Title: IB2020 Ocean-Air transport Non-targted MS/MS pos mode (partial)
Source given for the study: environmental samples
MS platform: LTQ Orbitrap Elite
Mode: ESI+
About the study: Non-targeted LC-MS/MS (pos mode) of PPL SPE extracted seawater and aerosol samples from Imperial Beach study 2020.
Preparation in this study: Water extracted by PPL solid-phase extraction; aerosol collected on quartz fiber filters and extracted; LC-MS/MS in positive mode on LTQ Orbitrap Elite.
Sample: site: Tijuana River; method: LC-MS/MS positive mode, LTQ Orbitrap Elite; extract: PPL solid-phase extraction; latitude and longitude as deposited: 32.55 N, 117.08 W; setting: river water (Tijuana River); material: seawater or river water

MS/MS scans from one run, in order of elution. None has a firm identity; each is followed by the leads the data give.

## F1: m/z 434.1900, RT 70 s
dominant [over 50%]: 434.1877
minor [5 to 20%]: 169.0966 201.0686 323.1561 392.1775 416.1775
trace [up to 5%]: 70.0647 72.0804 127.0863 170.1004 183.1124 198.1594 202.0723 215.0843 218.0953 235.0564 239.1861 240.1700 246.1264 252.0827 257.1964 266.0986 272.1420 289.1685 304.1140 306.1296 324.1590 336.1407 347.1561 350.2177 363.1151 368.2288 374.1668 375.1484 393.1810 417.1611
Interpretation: Precursor loses NH3 to 417.1611, H2O to 416.1775, C2H2O to 392.1775, C2H4O2 to 374.1668. Tentative formulas, best first: C25H28N3O2S+, score 0.87. If right, neutral C25H27N3O2S, [M+H]+. Assuming C25H28N3O2S+: assigned ions: 417.1611 C25H25N2O2S+, 416.1775 C25H26N3OS+, 392.1775 C23H26N3OS+, 374.1668 C23H24N3S+, 363.1151 C21H19N2O2S+, 347.1561 C22H23N2S+, 336.1407 C21H22NOS+, 323.1561 C20H23N2S+, 306.1296 C20H20NS+, 304.1140 C20H18NS+, 289.1685 C20H21N2+, 266.0986 C17H16NS+, 252.0827 C16H14NS+, 235.0564 C16H11S+, 198.1594 C10H20N3O+, 183.1124 C9H15N2O2+, 169.0966 C8H13N2O2+, 127.0863 C6H11N2O+, 72.0804 C4H10N+, 70.0647 C4H8N+. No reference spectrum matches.

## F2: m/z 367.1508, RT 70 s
dominant [over 50%]: 229.0967 [C13H13N2O2+] 230.0806 [C13H12NO3+] 247.1071 [C13H15N2O3+]
major [20 to 50%]: 144.0803 [C10H10N+] 188.0701 [C11H10NO2+] 202.0859 [C12H12NO2+] 258.1117 [C15H16NO3+] 332.1121 [C17H18NO6+ loss of H2O + NH3] 350.1225 [C17H20NO7+ loss of NH3] 367.1497 [precursor]
minor [5 to 20%]: 130.0647 [C9H8N+] 156.0804 [C11H10N+] 160.0424 184.0749 [C12H10NO+] 189.0690 [C15H9+] 201.1022 [C12H13N2O+] 205.0967 [C11H13N2O2+] 228.0648 254.0808 [C15H12NO3+] 271.1078 276.1222 [C15H18NO4+ loss of C2H5NO3] 284.0912 [C16H14NO4+ loss of CH9NO3] 294.1327 [C15H20NO5+ loss of C2H3NO2] 296.0914 [C17H14NO4+ loss of H9NO3] 314.1015 [C17H16NO5+ loss of 2 H2O + NH3] 331.1284 [C17H19N2O5+ loss of 2 H2O] 349.1400
trace [up to 5%]: 59.0488 170.0593 173.1065 212.0694 240.1013 [C15H14NO2+] 272.0912 303.1328 313.1175 [C17H17N2O4+ loss of 3 H2O] 323.1012
Interpretation: [M+H]+ of C17H22N2O7; probably 1-beta-D-Glucopyranosyl-L-tryptophan, NC(Cc1cn(C2OC(CO)C(O)C(O)C2O)c2ccccc12)C(=O)O or a near isomer. (p = 0.74).
Possible structures for C17H22N2O7 [M+H]+ (probability): 0.30 Tryptophan 2-C-mannoside, NC(Cc1c(C2OC(CO)C(O)C(O)C2O)[nH]c2ccccc12)C(=O)O | 0.12 O=C(O)C1Cc2c([nH]c3ccccc23)C(C(O)C(O)C(O)C(O)CO)N1 | 0.10 1-beta-D-Glucopyranosyl-L-tryptophan, NC(Cc1cn(C2OC(CO)C(O)C(O)C2O)c2ccccc12)C(=O)O | 0.48 something else

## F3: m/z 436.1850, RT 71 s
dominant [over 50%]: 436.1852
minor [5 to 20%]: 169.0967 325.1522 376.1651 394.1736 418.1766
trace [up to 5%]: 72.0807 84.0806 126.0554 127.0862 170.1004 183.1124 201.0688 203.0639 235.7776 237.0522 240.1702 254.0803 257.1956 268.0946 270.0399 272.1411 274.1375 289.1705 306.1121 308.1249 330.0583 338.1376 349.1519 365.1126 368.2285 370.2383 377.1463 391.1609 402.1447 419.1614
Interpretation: Precursor loses CH3NO to 391.1609. Small ions: 169.0967 C8H13N2O2+, 127.0862 C6H11N2O+, 84.0806 C5H10N+, 72.0807 C4H10N+. No formula scored well. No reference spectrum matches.

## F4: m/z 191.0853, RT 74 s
dominant [over 50%]: 114.0543 [C5H8NO2+ loss of C2H7NS] 191.0835 [precursor]
major [20 to 50%]: 120.0472 [C4H10NOS+ loss of C3H5NO] 149.0737 [C5H13N2OS+ loss of C2H2O]
minor [5 to 20%]: 103.0206 [C4H7OS+ loss of C3H8N2O] 132.0471 [C5H10NOS+ loss of C2H5NO] 145.1006 174.0575 [C7H12NO2S+ loss of NH3]
trace [up to 5%]: 72.0440 [C3H6NO+] 78.0365 102.0366 [C4H8NS+ loss of C3H7NO2] 131.0630 [C5H11N2S+ loss of C2H4O2] 131.0848 135.0800 135.1165 149.0953 162.0579 [C6H12NO2S+ loss of CH3N] 163.0751 163.1112 173.0724 173.0954 173.1319
Interpretation: Ion C7H15N2O2S+, likely [M+H]+ of C7H14N2O2S; structure open. Likely class: Carboxylic acids and derivatives. (p = 0.88).
Possible structures for C7H14N2O2S [M+H]+ (probability): 0.38 S-[2-(3-aminopropanoylamino)ethyl] ethanethioate, CC(=O)SCCNC(=O)CCN | 0.04 CC(=O)NCCC(=O)SCCN (in silico) | 0.58 something else

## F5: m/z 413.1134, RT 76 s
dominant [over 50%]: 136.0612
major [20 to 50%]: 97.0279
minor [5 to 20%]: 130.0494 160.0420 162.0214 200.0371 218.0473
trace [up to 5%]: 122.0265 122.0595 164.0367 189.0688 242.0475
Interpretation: Small ions: 136.0612 C5H6N5+, 130.0494 C5H8NO3+, 97.0279 C5H5O2+. No formula scored well. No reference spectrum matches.

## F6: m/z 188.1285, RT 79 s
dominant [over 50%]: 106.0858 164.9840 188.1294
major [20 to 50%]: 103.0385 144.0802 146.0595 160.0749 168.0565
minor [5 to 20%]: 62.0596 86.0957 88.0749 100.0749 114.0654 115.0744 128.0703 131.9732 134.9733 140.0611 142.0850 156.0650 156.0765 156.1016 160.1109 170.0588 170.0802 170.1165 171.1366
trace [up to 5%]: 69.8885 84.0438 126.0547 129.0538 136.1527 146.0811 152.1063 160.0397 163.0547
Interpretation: Ion formula probably C9H18NO3+.

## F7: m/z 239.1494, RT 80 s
dominant [over 50%]: 89.0593 [C4H9O2+] 133.0855 [C6H13O3+]
minor [5 to 20%]: 107.0698 [C4H11O3+] 151.0960 [C6H15O4+ loss of C4H8O2] 177.1119 [C8H17O4+ loss of C2H6O2] 221.0942
trace [up to 5%]: 84.0803 102.0910 130.0860 151.0745 161.0954 165.0902 179.0812 179.1060 193.0978 195.1221 [C8H19O5+ loss of C2H4O] 207.0999 221.1300 221.1529
Interpretation: [M+H]+ of C10H22O6; probably pentaethylene glycol, OCCOCCOCCOCCOCCO or a near isomer. Likely class: Organooxygen compounds. (p = 0.79).
Possible structures for C10H22O6 [M+H]+ (probability): 0.49 pentaethylene glycol, OCCOCCOCCOCCOCCO | 0.51 something else

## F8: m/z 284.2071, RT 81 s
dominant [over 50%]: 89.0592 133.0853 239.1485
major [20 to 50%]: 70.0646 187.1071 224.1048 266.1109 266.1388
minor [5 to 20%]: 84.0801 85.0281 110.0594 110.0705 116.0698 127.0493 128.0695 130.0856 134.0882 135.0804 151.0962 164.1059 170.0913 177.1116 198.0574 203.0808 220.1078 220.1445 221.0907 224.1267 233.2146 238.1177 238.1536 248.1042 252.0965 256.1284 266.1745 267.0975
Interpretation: Composition C12H30NO6+; not identified further. This scan alone may not settle the call.

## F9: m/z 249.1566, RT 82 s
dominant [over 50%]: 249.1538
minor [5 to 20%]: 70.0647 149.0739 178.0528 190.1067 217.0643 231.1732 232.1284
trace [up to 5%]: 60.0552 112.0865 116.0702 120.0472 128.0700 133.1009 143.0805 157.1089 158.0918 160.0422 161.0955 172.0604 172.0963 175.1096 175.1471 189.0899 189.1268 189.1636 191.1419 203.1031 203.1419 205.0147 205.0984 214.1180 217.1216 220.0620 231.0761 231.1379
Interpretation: Ion C9H21N4O4+, likely [M+H]+ of C9H20N4O4; structure open.

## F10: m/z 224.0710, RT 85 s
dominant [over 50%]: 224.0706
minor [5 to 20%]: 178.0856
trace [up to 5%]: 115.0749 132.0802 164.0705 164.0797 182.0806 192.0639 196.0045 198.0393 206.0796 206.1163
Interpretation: No formula scored well. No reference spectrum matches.

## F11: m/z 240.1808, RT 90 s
dominant [over 50%]: 195.1221 [C8H19O5+ loss of C2H7N]
major [20 to 50%]: 89.0592 [C4H9O2+] 133.0853
minor [5 to 20%]: 90.0624 107.0698 [C4H11O3+] 115.0747 [C6H11O2+] 134.0884 150.0904 151.0959 [C6H15O4+ loss of C4H11NO] 177.1112 [C8H17O4+ loss of C2H9NO] 194.0795 208.0587 208.1098 222.0726 222.1094 222.1459
trace [up to 5%]: 70.0650 85.0644 [C5H9O+] 96.0440 101.0590 103.0749 [C5H11O2+] 113.0702 128.0699 138.0537 148.0747 166.0855 180.0646 180.1011 180.1127 182.1170 194.1168 198.0759 208.1332 222.0375 225.1272
Interpretation: Ion C10H26NO5+, likely [M+NH4]+ of C10H22O5; structure open. Likely class: Organooxygen compounds. (p = 0.80).
Possible structures for C10H22O5 [M+NH4]+ (probability): 0.49 3,6,9,12-Tetraoxatetradecan-1-ol, CCOCCOCCOCCOCCO | 0.51 something else

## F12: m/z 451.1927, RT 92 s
dominant [over 50%]: 126.0545 [C6H8NO2+] 138.0545 [C7H8NO2+] 204.0861 [C8H14NO5+] 230.1017 [C10H16NO5+] 248.1123 [C10H18NO6+]
major [20 to 50%]: 144.0651 [C6H10NO3+] 168.0649 [C8H10NO3+] 186.0756 [C8H12NO4+]
minor [5 to 20%]: 84.0439 [C4H6NO+] 96.0438 [C5H6NO+] 98.0595 [C5H8NO+] 251.1021 305.1243 451.1892 [precursor]
trace [up to 5%]: 89.0594 109.0280 162.0760 [C6H12NO4+] 200.0918 290.1221 295.1267 355.1471
Interpretation: Ion formula probably C18H31N2O11+. (p = 0.69)

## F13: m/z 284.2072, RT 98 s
dominant [over 50%]: 133.0854 [C6H13O3+] 239.1481 [C10H23O6+ loss of C2H7N]
major [20 to 50%]: 89.0591 [C4H9O2+] 195.0759
minor [5 to 20%]: 84.0809 107.0703 [C4H11O3+] 130.0857 151.0968 [C6H15O4+] 177.1110 187.1079 194.0822 210.1133 238.1202 238.1566 266.0647 266.1096 266.1404
trace [up to 5%]: 70.0654 101.0595 [C5H9O2+] 110.0713 114.0663 115.9784 134.0889 136.0758 144.0654 150.0917 153.0659 156.0760 165.0544 193.0974 195.1241 213.1233 218.1646 252.0960 266.1851 267.1348
Interpretation: Ion C12H30NO6+, likely [M+NH4]+ of C12H26O6; structure open. Likely class: Organooxygen compounds. This scan alone may not settle the call. (p = 0.86).
Possible structures for C12H26O6 [M+NH4]+ (probability): 0.49 3,6,9,12,15-Pentaoxaheptadecan-1-ol, CCOCCOCCOCCOCCOCCO | 0.51 something else

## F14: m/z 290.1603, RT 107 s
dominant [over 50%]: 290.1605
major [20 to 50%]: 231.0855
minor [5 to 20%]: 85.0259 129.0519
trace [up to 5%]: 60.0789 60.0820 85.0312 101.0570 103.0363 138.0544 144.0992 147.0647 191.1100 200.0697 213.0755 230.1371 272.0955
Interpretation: Precursor loses C3H9N to 231.0855. Small ions: 147.0647 C6H11O4+. No formula scored well. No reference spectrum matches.

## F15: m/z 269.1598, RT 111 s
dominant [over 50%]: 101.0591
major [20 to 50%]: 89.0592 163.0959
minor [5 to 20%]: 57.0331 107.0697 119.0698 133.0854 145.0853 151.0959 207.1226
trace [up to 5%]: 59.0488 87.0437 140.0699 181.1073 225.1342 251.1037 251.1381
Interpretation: Tentative formulas, best first: C11H25O7+, score 0.77. If right, neutral C11H24O7, [M+H]+. Assuming C11H25O7+: peaks explained: 207.1226 C9H19O5+, 163.0959 C7H15O4+, 151.0959 C6H15O4+, 145.0853 C7H13O3+, 133.0854 C6H13O3+, 119.0698 C5H11O3+, 107.0697 C4H11O3+, 101.0591 C5H9O2+, 89.0592 C4H9O2+, 57.0331 C3H5O+. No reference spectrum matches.

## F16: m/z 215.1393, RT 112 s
dominant [over 50%]: 139.0720 198.1117 [C10H16NO3+ loss of NH3] 215.1410
major [20 to 50%]: 86.0959 [C5H12N+] 116.0701 [C5H10NO2+ loss of C5H9NO]
minor [5 to 20%]: 72.0803 [C4H10N+] 98.0959 [C6H12N+] 117.0701 [C9H9+ loss of CH10N2O3] 151.0716 155.0819 169.1326 [C9H17N2O+ loss of CH2O2] 187.1118 197.0954
trace [up to 5%]: 78.8969 84.0445 91.0543 113.0709 133.0315 137.0242 140.0709 [C7H10NO2+ loss of C3H9NO] 153.0890 155.0697 [C8H11O3+ loss of C2H8N2] 155.1178 [C8H15N2O+ loss of C2H4O2] 157.0997 159.0812 170.1176 [C9H16NO2+ loss of CH3NO] 173.0580 173.0961 173.1325 187.0757 187.0869 192.0914 192.1236 197.0719 197.1314 202.2059
Interpretation: Ion C10H19N2O3+, likely [M+H]+ of C10H18N2O3; structure open. Likely class: Carboxylic acids and derivatives. (p = 0.82)
